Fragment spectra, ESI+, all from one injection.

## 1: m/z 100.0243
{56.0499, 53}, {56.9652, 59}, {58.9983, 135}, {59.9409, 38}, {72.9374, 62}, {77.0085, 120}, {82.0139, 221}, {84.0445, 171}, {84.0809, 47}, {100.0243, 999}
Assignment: Precursor loses H2O to 82.0139. Retention 0.2 min.

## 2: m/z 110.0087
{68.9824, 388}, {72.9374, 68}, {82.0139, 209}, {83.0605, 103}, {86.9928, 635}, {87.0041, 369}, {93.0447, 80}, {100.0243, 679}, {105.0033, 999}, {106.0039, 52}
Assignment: Reads as magnesium adduct ion (MgC3H4NO2+). Estimated probability 0.97. Retention 0.2 min.

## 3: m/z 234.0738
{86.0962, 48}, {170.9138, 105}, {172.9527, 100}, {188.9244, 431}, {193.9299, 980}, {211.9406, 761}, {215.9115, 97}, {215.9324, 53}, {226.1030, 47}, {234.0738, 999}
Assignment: Likely inorganic or metal-containing ion. Estimated probability 0.80. Retention 0.4 min.

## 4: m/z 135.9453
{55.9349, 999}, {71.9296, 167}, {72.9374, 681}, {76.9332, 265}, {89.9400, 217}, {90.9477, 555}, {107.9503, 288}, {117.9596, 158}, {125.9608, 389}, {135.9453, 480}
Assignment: Likely inorganic or metal-containing ion. Estimated probability 0.80. Retention 0.0 min.

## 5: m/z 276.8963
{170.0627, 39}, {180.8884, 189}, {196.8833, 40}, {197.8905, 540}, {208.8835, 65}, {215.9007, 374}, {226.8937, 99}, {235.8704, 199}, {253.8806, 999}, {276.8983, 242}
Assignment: Likely inorganic or metal-containing ion. Estimated probability 0.80. Retention 0.1 min.

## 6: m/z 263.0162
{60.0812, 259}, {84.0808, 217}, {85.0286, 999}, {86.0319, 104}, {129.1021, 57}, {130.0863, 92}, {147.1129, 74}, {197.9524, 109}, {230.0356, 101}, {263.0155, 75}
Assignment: Fragments with one fitting formula: 85.0286 C4H5O2+, 60.0812 C3H10N+. Retention 0.3 min.

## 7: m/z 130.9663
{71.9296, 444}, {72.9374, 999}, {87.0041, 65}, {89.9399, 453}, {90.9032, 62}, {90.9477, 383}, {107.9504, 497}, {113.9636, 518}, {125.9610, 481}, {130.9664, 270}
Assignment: Likely inorganic or metal-containing ion. Estimated probability 0.80. Retention 0.0 min.

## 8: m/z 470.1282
{159.0278, 243} [C5H4N4NaO+], {202.0472, 999} [C9H9NNaO3+], {203.0505, 63}, {291.0700, 122} [C10H12N4NaO5+]
Assignment: Best ion formula, uncertain: C19H21N5NaO8+. Estimated probability 0.52. Retention 0.4 min.

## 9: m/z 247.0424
{58.0657, 29}, {60.0812, 29}, {84.0808, 33}, {85.0284, 64} [C4H5O2+], {100.0756, 181}, {117.1022, 38}, {118.0863, 25}, {228.9815, 26}, {229.0320, 381} [C7H10NaO7+ (loss of H2O)], {247.0423, 999} [C7H12NaO8+ precursor]
Assignment: Ion C7H12NaO8+, likely [M+Na]+ of C7H12O8; structure open. Estimated probability 0.73. Retention 0.3 min.
Candidates for C7H12O8 [M+Na]+, with the chance of each: 2,3-dihydroxy-3-(3,4,5-trihydroxyoxolan-2-yl)propanoic acid, O=C(O)C(O)C(O)C1OC(O)C(O)C1O, p=0.09; O=C(O)OCC1OC(O)C(O)C(O)C1O, p=0.04; 2,3,4,5,6-pentahydroxy-7-oxoheptanoic acid, O=CC(O)C(O)C(O)C(O)C(O)C(=O)O, p=0.03; not listed, p=0.84

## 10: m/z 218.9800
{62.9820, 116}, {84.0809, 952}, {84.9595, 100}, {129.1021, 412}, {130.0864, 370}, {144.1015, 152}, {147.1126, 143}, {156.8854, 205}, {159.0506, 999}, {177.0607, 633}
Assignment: No annotation. Retention 0.2 min.

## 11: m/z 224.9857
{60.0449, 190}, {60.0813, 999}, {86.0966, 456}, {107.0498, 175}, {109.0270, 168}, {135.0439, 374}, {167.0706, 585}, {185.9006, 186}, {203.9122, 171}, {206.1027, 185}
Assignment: Unassigned. Retention 0.3 min.

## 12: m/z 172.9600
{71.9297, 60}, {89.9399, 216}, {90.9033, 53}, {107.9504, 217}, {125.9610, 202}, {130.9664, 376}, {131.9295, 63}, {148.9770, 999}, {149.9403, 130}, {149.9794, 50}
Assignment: Likely inorganic or metal-containing ion. Estimated probability 0.80. Retention 0.1 min.

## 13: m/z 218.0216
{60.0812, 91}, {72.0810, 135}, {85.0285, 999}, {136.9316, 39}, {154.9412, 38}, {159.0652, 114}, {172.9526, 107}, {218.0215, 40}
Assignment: Candidate ion formulas, none certain: C7H9NO5P+ 0.20. Fragments with one fitting formula: 85.0285 C4H5O2+. Retention 0.4 min.

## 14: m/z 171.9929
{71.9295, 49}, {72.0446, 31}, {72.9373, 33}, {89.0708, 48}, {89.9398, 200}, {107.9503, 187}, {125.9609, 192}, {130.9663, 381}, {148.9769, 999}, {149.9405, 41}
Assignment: Likely inorganic or metal-containing ion. Estimated probability 0.80. Retention 0.0 min.

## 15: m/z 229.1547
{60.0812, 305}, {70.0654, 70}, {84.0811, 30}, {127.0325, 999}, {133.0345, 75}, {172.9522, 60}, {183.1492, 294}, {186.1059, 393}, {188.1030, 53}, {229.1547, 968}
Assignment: Composition C11H21N2O3+; not identified further. This scan alone may not settle the call. Retention 0.2 min.

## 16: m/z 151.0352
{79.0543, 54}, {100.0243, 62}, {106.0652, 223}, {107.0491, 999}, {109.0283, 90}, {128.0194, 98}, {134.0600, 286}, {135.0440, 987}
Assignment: Reads as magnesium adduct ion (MgC5H7N2O2+). This scan alone may not settle the call. Estimated probability 0.77. Retention 0.2 min.

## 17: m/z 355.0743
{104.1068, 139} [C5H14NO+], {113.0345, 72} [C4H5N2O2+], {130.0497, 370} [C5H8NO3+], {131.0451, 310} [C4H7N2O3+], {177.0329, 999} [C5H9N2O3S+], {179.0484, 153} [C5H11N2O3S+], {184.0735, 251}, {209.0051, 76} [C5H9N2O3S2+], {235.0202, 271} [C7H11N2O3S2+], {355.0737, 228} [C10H19N4O6S2+ precursor]
Assignment: Likely Cys-Gly disulfide, NC(CSSCC(N)C(=O)NCC(=O)O)C(=O)NCC(=O)O or a close isomer (C10H18N4O6S2, [M+H]+). Likely class: Carboxylic acids and derivatives. Estimated probability 0.72. Retention 0.4 min.
Candidates for C10H18N4O6S2 [M+H]+, with the chance of each: Cys-Gly disulfide, NC(CSSCC(N)C(=O)NCC(=O)O)C(=O)NCC(=O)O, p=0.72; not listed, p=0.28

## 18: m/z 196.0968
{74.0603, 97} [C3H8NO+], {123.0440, 53} [C7H7O2+ (loss of C3H7NO)], {132.0807, 80} [C9H10N+ (loss of CH2O2 + H2O)], {160.0758, 102} [C10H10NO+ (loss of 2 H2O)], {172.9524, 71}, {176.0706, 306}, {178.0862, 909} [C10H12NO2+ (loss of H2O)], {179.0896, 52}, {181.0733, 58}, {196.0968, 999} [C10H14NO3+ precursor]
Assignment: Tentatively N-methyl-4,6,7-trihydroxy-1,2,3,4-tetrahydroisoquinoline, CN1Cc2cc(O)c(O)cc2C(O)C1 (C10H13NO3, [M+H]+). Estimated probability 0.55. Retention 0.3 min.
Candidates for C10H13NO3 [M+H]+, with the chance of each: N-methyl-4,6,7-trihydroxy-1,2,3,4-tetrahydroisoquinoline, CN1Cc2cc(O)c(O)cc2C(O)C1, p=0.55; 2-methyl-3,4-dihydro-1H-isoquinoline-4,7,8-triol, CN1Cc2c(ccc(O)c2O)C(O)C1, p=0.09; CN1Cc2cc(O)c(O)cc2CC1O (in silico), p=0.03; not listed, p=0.33

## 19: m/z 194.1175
{58.0656, 198} [C3H8N+], {135.0440, 761} [C8H7O2+ (loss of C3H9N)], {170.9130, 29}, {188.9246, 75}, {194.1174, 999} [C11H16NO2+ precursor]
Assignment: Tentatively (4-carboxyphenyl)methyl-trimethylazanium, C[N+](C)(C)Cc1ccc(C(=O)O)cc1 (C11H16NO2, [M]+). Estimated probability 0.58. Retention 0.1 min.
Candidates for C11H16NO2 [M]+, with the chance of each: (4-carboxyphenyl)methyl-trimethylazanium, C[N+](C)(C)Cc1ccc(C(=O)O)cc1, p=0.58; (3-carboxyphenyl)methyl-trimethylazanium, C[N+](C)(C)Cc1cccc(C(=O)O)c1, p=0.06; not listed, p=0.36

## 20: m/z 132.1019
{72.9374, 210}, {86.0965, 999} [C5H12N+ (loss of CH2O2)], {87.0997, 33}, {90.0550, 772} [C3H8NO2+ (loss of C3H6)], {90.9032, 59}, {90.9477, 51}, {113.9637, 112}
Assignment: Ion C6H14NO2+, likely [M+H]+ of C6H13NO2; structure open. Likely class: Carboxylic acids and derivatives. This scan alone may not settle the call. Estimated probability 0.92. Retention 0.4 min.
Candidates for C6H13NO2 [M+H]+, with the chance of each: 2-(propan-2-ylamino)propanoic acid, CC(C)NC(C)C(=O)O, p=0.23; Leucine, CC(C)CC(N)C(=O)O, p=0.07; not listed, p=0.70

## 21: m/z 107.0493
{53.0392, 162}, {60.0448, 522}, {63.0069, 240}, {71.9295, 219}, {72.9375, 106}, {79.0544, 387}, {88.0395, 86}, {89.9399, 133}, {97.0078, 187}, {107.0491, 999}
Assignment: Composition C7H7O+; not identified further. Possibly formed in the source. Retention 0.3 min.

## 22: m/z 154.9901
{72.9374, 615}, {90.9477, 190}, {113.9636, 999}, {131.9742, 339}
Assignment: Likely inorganic or metal-containing ion. Estimated probability 0.80. Retention 0.1 min.

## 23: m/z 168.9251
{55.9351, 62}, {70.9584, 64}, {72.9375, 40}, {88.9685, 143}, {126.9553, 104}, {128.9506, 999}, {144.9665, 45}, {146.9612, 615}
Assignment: Likely inorganic or metal-containing ion. Estimated probability 0.80. Retention 0.1 min.

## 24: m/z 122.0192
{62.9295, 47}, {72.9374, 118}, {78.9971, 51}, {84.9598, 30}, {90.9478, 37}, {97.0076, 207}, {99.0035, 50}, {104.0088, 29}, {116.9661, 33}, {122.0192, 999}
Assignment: Reads as magnesium adduct ion (MgC3H7O2Na+). This scan alone may not settle the call. Estimated probability 0.71. Retention 0.2 min.

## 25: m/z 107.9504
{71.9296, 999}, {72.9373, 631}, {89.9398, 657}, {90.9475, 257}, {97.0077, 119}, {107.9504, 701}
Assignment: Likely inorganic or metal-containing ion. Estimated probability 0.80. Retention 0.1 min.

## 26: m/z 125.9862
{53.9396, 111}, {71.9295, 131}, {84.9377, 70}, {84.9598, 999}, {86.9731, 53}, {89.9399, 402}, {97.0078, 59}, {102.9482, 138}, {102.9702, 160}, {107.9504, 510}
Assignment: Likely inorganic or metal-containing ion. Estimated probability 0.80. Retention 0.1 min.

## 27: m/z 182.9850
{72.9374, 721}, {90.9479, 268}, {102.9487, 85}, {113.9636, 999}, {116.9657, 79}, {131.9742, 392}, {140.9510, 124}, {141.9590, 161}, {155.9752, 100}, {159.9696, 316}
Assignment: Likely inorganic or metal-containing ion. Estimated probability 0.80. Retention 0.1 min.

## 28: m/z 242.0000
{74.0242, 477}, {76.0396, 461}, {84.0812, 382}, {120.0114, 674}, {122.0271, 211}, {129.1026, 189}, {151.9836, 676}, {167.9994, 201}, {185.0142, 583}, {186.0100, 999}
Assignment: Likely inorganic or metal-containing ion. This scan alone may not settle the call. Estimated probability 0.77. Retention 0.2 min.

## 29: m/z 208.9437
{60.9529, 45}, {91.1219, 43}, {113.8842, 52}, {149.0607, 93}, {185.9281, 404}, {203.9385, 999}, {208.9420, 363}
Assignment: Likely inorganic or metal-containing ion. Estimated probability 0.80. Retention 0.1 min.

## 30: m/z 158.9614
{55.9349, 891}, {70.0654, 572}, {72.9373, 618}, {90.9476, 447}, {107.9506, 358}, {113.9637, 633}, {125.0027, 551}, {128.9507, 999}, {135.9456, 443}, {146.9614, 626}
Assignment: Likely inorganic or metal-containing ion. Estimated probability 0.80. Retention 0.4 min.

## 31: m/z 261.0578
{81.0336, 106} [C5H5O+], {85.0284, 107} [C4H5O2+], {98.9843, 256}, {104.1069, 319}, {105.1103, 81}, {106.1125, 68}, {109.0285, 183} [C6H5O2+], {215.1384, 75}, {229.0319, 524} [C7H10NaO7+ (loss of CH4O)], {261.0580, 999} [C8H14NaO8+ precursor]
Assignment: Ion C8H14NaO8+, likely [M+Na]+ of C8H14O8; structure open. Estimated probability 0.89. Retention 0.3 min.
Candidates for C8H14O8 [M+Na]+, with the chance of each: mucic acid dimethyl ester, COC(=O)C(O)C(O)C(O)C(O)C(=O)OC, p=0.21; not listed, p=0.79

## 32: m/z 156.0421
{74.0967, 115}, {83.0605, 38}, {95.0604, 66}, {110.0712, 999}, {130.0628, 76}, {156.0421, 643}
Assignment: Likely inorganic or metal-containing ion. This scan alone may not settle the call. Estimated probability 0.78. Retention 0.3 min.

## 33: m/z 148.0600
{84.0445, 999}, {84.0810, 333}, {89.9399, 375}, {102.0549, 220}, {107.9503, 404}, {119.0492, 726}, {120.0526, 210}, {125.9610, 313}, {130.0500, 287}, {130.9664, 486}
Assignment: [M+H]+ of C5H9NO4, probably glutamic acid, NC(CCC(=O)O)C(=O)O. Some main peaks are unassigned, so the spectrum may be mixed. Retention 0.4 min.

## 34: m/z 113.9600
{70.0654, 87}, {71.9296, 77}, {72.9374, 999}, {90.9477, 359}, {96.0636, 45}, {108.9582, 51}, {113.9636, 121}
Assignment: Likely inorganic or metal-containing ion. Estimated probability 0.80. Retention 0.2 min.

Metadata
Organism or sample type: Mus musculus
MS platform: Q Exactive
Preparation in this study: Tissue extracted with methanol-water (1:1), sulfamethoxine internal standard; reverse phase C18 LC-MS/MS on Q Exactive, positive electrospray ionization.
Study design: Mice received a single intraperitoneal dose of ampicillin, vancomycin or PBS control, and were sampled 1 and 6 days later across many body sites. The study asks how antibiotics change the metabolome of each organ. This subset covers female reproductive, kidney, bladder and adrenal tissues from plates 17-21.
Sample: material: adrenal gland; method: C18 reverse phase, positive ESI, Q Exactive; sex: female; extract: methanol-water (1:1)
Project: ABX 3D Mouse Plates 17-21
Accession: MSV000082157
